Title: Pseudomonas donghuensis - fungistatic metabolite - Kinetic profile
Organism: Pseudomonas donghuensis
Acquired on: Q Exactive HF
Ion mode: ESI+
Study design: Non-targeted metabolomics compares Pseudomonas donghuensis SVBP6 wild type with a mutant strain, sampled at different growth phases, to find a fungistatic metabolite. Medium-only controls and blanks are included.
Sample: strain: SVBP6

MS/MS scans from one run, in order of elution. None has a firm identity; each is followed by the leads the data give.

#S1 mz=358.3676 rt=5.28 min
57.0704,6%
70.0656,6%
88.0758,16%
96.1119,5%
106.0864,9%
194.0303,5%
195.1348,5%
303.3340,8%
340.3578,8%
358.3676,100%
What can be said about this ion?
Ion formula C22H48NO2+; adduct and structure open.

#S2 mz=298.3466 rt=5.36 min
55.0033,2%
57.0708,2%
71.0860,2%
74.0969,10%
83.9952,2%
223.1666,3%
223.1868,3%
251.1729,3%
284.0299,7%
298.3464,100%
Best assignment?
Ion formula C20H44N+; adduct and structure open. This scan alone may not settle the call.

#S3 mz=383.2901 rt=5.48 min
55.0548,7% = C4H7+
72.0813,100% = C4H10N+
81.0703,8% = C6H9+
83.0857,8% = C6H11+
118.0865,45% = C5H12NO2+
129.1023,18% = C6H13N2O+
175.1084,8% = C7H15N2O3+
209.1907,8% = C14H25O+
238.2158,30% = C15H28NO+
266.2108,6% = C16H28NO2+
Identity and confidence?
Likely formula C21H38N2O4 ([M+H]+, ion C21H39N2O4+). Likely class: Carboxylic acids and derivatives. Estimated probability 0.76.

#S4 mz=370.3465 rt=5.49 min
74.0971,7% = C4H12N+
79.0545,1%
91.0579,1%
103.8647,1%
105.0701,55% = C8H9+
124.0875,1%
188.1431,18% = C13H18N+
223.8071,2%
325.3293,1%
370.3463,100% = C26H44N+ precursor
Identity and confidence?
Best ion formula, uncertain: C26H44N+. Estimated probability 0.78.

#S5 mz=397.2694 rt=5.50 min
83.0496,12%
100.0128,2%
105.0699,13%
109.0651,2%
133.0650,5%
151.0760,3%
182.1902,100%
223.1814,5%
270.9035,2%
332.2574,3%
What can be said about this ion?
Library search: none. Tentative formulas, best first: C21H37N2O5+, score 0.86. The first would be C21H36N2O5 as [M+H]+. Under C21H37N2O5+: peaks explained: 223.1814 C13H23N2O+, 182.1902 C12H24N+, 133.0650 C9H9O+, 105.0699 C8H9+, 83.0496 C5H7O+.

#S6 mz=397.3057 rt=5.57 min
81.0705,4%
83.0859,5% = C6H11+
86.0968,100% = C5H12N+
109.1014,4%
132.1019,52% = C6H14NO2+
143.1179,17% = C7H15N2O+
189.1230,6% = C8H17N2O3+
209.1891,5%
238.2157,24% = C15H28NO+
266.2110,5% = C16H28NO2+
Best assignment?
Likely formula C22H40N2O4 ([M+H]+, ion C22H41N2O4+). Likely class: Carboxylic acids and derivatives. Estimated probability 0.83.

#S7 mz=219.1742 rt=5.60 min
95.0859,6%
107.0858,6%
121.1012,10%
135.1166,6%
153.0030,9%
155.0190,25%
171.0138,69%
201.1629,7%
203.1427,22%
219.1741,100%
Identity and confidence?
Ion formula C15H23O+; adduct and structure open.

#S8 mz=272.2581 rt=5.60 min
57.0706,43% = C4H9+
62.0607,37% = C2H8NO+
71.0861,35% = C5H11+
72.0449,39% = C3H6NO+
85.1013,14% = C6H13+
90.0550,9% = C3H8NO2+
219.9696,14%
244.2632,100% = C15H34NO+ loss of CO
254.2478,35% = C16H32NO+ loss of H2O
272.2583,54% = C16H34NO2+ precursor
Best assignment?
Likely formula C16H33NO2 ([M+H]+, ion C16H34NO2+). Estimated probability 0.88.

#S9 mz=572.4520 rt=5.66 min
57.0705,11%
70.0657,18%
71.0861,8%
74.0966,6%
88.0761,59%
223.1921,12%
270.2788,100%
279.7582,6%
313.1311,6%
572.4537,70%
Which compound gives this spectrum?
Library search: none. Tentative formulas, best first: C32H62NO7+, score 0.52. Under C32H62NO7+: fragments: 270.2788 C17H36NO+, 88.0761 C4H10NO+, 74.0966 C4H12N+, 71.0861 C5H11+, 70.0657 C4H8N+, 57.0705 C4H9+.

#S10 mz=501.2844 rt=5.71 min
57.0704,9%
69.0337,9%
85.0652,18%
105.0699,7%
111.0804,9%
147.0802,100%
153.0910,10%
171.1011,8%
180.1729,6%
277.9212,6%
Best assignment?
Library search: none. Tentative formulas, best first: C29H41O7+, score 0.88. Under C29H41O7+: fragment formulas: 171.1011 C9H15O3+, 153.0910 C9H13O2+, 147.0802 C10H11O+, 111.0804 C7H11O+, 105.0699 C8H9+, 85.0652 C5H9O+, 69.0337 C4H5O+, 57.0704 C4H9+.

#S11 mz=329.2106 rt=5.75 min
55.0548,3%
69.0705,4% = C5H9+
83.0858,2%
171.0798,9% = C12H11O+
187.1116,100% = C13H15O+
199.1115,8% = C14H15O+
213.1273,11% = C15H17O+
227.1428,9% = C16H19O+
269.1897,10% = C19H25O+ loss of C2H4O2
329.2122,5% = C21H29O3+ precursor
What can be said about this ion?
[M+H]+ of C21H28O3; a weak lead is methyl 7-oxodehydroabietate, COC(=O)C1(C)CCCC2(C)c3ccc(C(C)C)cc3C(=O)CC12 or something close to it. Likely class: Prenol lipids. Estimated probability 0.50.
Candidates for C21H28O3 [M+H]+, with the chance of each: 0.36 methyl 7-oxodehydroabietate, COC(=O)C1(C)CCCC2(C)c3ccc(C(C)C)cc3C(=O)CC12; 0.06 COC(=O)C1(C)CCCC2(C)c3cc(O)c(C(C)C)cc3C=CC12; 0.05 C=C(C)c1cc(O)cc2c1CCC1C(C)(C(=O)OC)CCCC21C; 0.53 something else

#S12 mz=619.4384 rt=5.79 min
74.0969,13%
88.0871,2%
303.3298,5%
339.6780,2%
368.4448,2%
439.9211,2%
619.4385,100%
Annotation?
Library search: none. Formula: undetermined. Fragments with one fitting formula: 88.0871 C3H10N3+, 74.0969 C4H12N+.

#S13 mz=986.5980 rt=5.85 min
69.0701,6% = C5H9+
91.0547,8% = C7H7+ benzyl/tropylium
111.0806,8% = C7H11O+
133.1011,100% = C10H13+
149.0956,26% = C10H13O+
153.0904,9% = C9H13O2+
171.1009,20% = C9H15O3+
189.1119,13% = C9H17O4+
222.9417,13%
660.7343,5%
Which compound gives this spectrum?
[2M+NH4]+ of C29H40O6, probably CCCc1ccc(C2OC(C(O)CO)C3OC(c4ccc(CCC)cc4)OC(CCC)C3O2)cc1. Another ion of the same compound would help confirm this. Estimated probability 0.74.

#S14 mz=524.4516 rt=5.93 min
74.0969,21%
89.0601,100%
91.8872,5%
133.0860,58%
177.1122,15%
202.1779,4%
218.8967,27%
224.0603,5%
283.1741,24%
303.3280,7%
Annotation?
Best ion formula, uncertain: C28H62NO7+. Likely class: Organooxygen compounds. Estimated probability 0.84.

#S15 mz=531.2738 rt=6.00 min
119.0857,100% = C9H11+
130.0753,2%
133.0647,10% = C9H9O+
219.2415,16%
268.9388,2%
303.3414,3%
Which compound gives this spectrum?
Best ion formula, uncertain: C33H39O6+. Estimated probability 0.51.

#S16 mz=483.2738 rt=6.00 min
64.9584,3%
79.0543,3%
91.0547,6% = C7H7+
117.0973,3%
133.1011,11% = C10H13+
147.0803,100% = C10H11O+
153.0906,16% = C9H13O2+
165.0914,4%
223.2081,6%
Best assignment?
Ion formula C29H39O6+; adduct and structure open. This scan alone may not settle the call. Estimated probability 0.95.

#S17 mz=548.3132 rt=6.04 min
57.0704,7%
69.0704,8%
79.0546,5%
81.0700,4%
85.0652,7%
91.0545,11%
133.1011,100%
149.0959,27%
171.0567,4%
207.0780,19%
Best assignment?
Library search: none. Tentative formulas, best first: C30H47NO6P+, score 0.66. The first would be C30H46NO6P as [M+H]+. Under C30H47NO6P+: main product ions: 207.0780 C8H16O4P+, 149.0959 C10H13O+, 133.1011 C10H13+, 91.0545 C7H7+, 85.0652 C5H9O+, 81.0700 C6H9+, 79.0546 C6H7+, 69.0704 C5H9+, 57.0704 C4H9+.

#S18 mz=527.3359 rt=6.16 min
72.0735,4%
74.1026,4%
91.0545,22% = C7H7+
105.0699,28% = C8H9+
133.1012,100% = C10H13+
147.0803,5% = C10H11O+
223.1933,5%
223.2137,7%
Annotation?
Best ion formula, uncertain: C32H47O6+. Estimated probability 0.78.

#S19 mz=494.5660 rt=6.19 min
57.0705,17% = C4H9+
71.0859,6% = C5H11+
74.0970,4% = C4H12N+
85.1016,6% = C6H13+
233.2091,3%
303.3266,5%
327.0786,5%
343.7489,3%
383.1431,3%
494.5657,100% = C34H72N+ precursor
Which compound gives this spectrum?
Best ion formula, uncertain: C34H72N+. Estimated probability 0.84.

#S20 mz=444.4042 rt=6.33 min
57.0704,5% = C4H9+
74.0969,70% = C4H12N+
105.0701,100% = C8H9+
167.0342,4%
202.1727,4%
223.1937,10%
415.7452,5%
Identity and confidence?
Best ion formula, uncertain: C26H54NO4+. Estimated probability 0.63.

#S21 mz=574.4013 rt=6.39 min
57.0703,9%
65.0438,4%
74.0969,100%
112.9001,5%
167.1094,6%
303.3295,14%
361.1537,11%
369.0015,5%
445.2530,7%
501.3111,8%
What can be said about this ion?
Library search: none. Formula: undetermined. Fragments with one fitting formula: 74.0969 C4H12N+, 57.0703 C4H9+.

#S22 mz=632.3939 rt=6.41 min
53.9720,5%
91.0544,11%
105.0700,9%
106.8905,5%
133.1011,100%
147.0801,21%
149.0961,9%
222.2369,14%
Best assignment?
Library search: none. Tentative formulas, best first: C39H54NO6+, score 0.69. Under C39H54NO6+: peaks explained: 149.0961 C10H13O+, 147.0801 C10H11O+, 133.1011 C10H13+, 105.0700 C8H9+, 91.0544 C7H7+.

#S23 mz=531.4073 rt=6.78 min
55.0185,5% = C3H3O+
57.0705,35% = C4H9+
69.0704,5% = C5H9+
71.0860,27% = C5H11+
73.0289,26% = C3H5O2+
77.0061,7% = C2H5OS+
85.1017,18% = C6H13+
97.1013,6% = C7H13+
105.0007,100% = C3H5O2S+
123.0111,5% = C3H7O3S+
Best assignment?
Likely CCCCCCCCCCCCOC(=O)CCSCCC(=O)OCCCCCCC(O)CCCCC or a close isomer (C30H58O5S, [M+H]+). Likely class: Carboxylic acids and derivatives. Estimated probability 0.87.
Candidates for C30H58O5S [M+H]+, with the chance of each: 0.30 Didodecyl 3,3'-sulphinylbispropionate, CCCCCCCCCCCCOC(=O)CC[S+]([O-])CCC(=O)OCCCCCCCCCCCC; 0.05 CCCCCCCCCCCCOC(=O)CCSCCC(=O)OCCCCCCC(O)CCCCC; 0.04 CCCCCCCCCCCCOC(=O)CCSCC(O)C(=O)OCCCCCCCCCCCC; 0.03 CC(C)CCCCCCCCCOC(=O)CC[S+]([O-])CCC(=O)OCCCCCCCCCC(C)C (in silico); 0.03 CCCCCCCCCCCCOC(=O)CCSCCC(=O)OCCCCCCCCCCCCO (in silico); 0.55 something else

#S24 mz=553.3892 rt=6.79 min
70.0038,5%
74.0970,11%
97.9846,5%
155.1473,6%
223.2016,11%
313.1804,100% = C15H30NaO3S+
386.3294,7%
553.3878,16% = C30H58NaO5S+ precursor
Best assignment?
Likely CCCCCCCCCCCCOC(=O)CCSCCC(=O)OCCCCCCC(O)CCCCC or a close isomer (C30H58O5S, [M+Na]+). Likely class: Carboxylic acids and derivatives. Another ion of the same compound would help confirm this. Estimated probability 0.81.

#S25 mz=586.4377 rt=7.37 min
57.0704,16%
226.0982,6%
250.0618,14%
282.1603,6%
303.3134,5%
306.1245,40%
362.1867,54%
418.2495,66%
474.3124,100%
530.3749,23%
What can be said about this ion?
Likely formula C36H60NO3P ([M+H]+, ion C36H61NO3P+).

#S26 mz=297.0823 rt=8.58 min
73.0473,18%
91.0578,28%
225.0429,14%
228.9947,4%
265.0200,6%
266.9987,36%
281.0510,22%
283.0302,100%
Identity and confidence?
Reads as iron adduct ion (FeC10H25O4S+). Estimated probability 0.68.

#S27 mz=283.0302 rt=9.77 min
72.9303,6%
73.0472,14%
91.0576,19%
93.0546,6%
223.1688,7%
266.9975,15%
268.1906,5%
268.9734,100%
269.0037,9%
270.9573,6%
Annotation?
Likely inorganic or metal-containing ion. Estimated probability 0.80.

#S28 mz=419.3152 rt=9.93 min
57.0705,46% = C4H9+
71.0861,100% = C5H11+
85.1015,45% = C6H13+
108.9674,6%
149.0231,78% = C8H5O3+
175.8028,4%
223.1621,9%
272.2073,5%
362.0290,5%
Which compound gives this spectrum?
Likely formula C26H42O4 ([M+H]+, ion C26H43O4+). Likely class: Benzene and substituted derivatives. Estimated probability 0.97.
Candidates for C26H42O4 [M+H]+, with the chance of each: 0.30 Diisononyl phthalate, CC(C)CCCCCCOC(=O)c1ccccc1C(=O)OCCCCCCC(C)C; 0.05 Bis(3,5,5-trimethylhexyl) phthalate, CC(CCOC(=O)c1ccccc1C(=O)OCCC(C)CC(C)(C)C)CC(C)(C)C; 0.03 bis(2,4-dimethylheptyl) benzene-1,2-dicarboxylate, CCCC(C)CC(C)COC(=O)c1ccccc1C(=O)OCC(C)CC(C)CCC; 0.62 something else
